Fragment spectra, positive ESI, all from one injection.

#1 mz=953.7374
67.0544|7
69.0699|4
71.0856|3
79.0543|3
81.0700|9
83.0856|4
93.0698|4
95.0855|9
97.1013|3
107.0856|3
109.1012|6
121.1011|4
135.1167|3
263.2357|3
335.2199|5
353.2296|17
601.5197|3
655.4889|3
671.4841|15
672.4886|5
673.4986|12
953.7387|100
Best ion formula, uncertain: C57H102NaO9+. Eluted at 10.5 min.
Annotated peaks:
67.0544 C5H7+
69.0699 C5H9+
71.0856 C5H11+
79.0543 C6H7+
81.0700 C6H9+
83.0856 C6H11+
93.0698 C7H9+
95.0855 C7H11+
97.1013 C7H13+
107.0856 C8H11+
109.1012 C8H13+
121.1011 C9H13+
135.1167 C10H15+
335.2199 C18H32NaO4+
353.2296 C18H34NaO5+
601.5197 C39H69O4+
655.4889 C39H68NaO6+
671.4841 C39H68NaO7+
953.7387 C57H102NaO9+ (precursor)

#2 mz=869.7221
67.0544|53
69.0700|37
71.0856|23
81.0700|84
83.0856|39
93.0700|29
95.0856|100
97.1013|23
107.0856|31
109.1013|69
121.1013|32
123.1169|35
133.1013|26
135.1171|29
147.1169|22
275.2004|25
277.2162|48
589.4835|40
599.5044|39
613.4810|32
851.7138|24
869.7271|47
Losses from the precursor: H2O to 851.7138. Small ions: 147.1169 C11H15+, 135.1171 C10H15+, 133.1013 C10H13+, 123.1169 C9H15+, 121.1013 C9H13+, 109.1013 C8H13+, 107.0856 C8H11+, 97.1013 C7H13+, 95.0856 C7H11+, 93.0700 C7H9+, 83.0856 C6H11+, 81.0700 C6H9+, 71.0856 C5H11+, 69.0700 C5H9+, 67.0544 C5H7+. Eluted at 10.4 min.

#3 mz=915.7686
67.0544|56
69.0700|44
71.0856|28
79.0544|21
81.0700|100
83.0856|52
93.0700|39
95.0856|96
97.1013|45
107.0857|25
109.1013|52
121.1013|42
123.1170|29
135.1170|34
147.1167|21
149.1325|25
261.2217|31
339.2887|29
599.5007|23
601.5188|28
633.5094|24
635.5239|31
Best ion formula, uncertain: C57H103O8+. Eluted at 10.6 min.
Annotated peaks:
67.0544 C5H7+
69.0700 C5H9+
71.0856 C5H11+
79.0544 C6H7+
81.0700 C6H9+
83.0856 C6H11+
93.0700 C7H9+
95.0856 C7H11+
97.1013 C7H13+
107.0857 C8H11+
109.1013 C8H13+
121.1013 C9H13+
123.1170 C9H15+
135.1170 C10H15+
147.1167 C11H15+
149.1325 C11H17+
261.2217 C18H29O+
339.2887 C21H39O3+
601.5188 C39H69O4+
633.5094 C39H69O6+
635.5239 C39H71O6+

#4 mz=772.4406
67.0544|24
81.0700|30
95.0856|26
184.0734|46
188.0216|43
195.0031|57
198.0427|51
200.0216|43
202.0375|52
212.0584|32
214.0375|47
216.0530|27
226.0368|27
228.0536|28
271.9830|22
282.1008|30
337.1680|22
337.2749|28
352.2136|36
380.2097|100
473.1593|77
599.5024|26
Small ions: 95.0856 C7H11+, 81.0700 C6H9+, 67.0544 C5H7+. Eluted at 12.1 min.

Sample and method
Source: Alternaria
MS platform: Q Exactive
Preparation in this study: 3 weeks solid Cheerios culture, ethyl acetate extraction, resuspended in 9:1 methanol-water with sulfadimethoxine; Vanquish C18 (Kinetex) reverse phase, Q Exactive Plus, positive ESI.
Material: fungal culture extract
Method: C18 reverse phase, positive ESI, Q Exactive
Time: 3 weeks
Extract: ethyl acetate
Data set: Chemical and Genetic Fungal Diversity
